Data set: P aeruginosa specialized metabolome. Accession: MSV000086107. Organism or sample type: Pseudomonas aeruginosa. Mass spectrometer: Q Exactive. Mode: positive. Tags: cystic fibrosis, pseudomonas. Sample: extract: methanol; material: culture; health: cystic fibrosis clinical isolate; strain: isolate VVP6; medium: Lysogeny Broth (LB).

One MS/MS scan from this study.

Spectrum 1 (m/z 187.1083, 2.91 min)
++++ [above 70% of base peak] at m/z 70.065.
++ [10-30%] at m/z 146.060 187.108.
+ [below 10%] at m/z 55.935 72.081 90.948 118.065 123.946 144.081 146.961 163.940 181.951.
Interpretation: C8H15N2O3+; most likely C8H14N2O3 as [M+H]+. No structure assigned.
Candidates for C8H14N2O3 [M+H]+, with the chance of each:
H-pro-ala-oh, CC(NC(=O)C1CCCN1)C(=O)O (0.38)
none of these (0.62)
Assigned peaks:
70.065: C4H8N+
72.081: C4H10N+
187.108: C8H15N2O3+ precursor
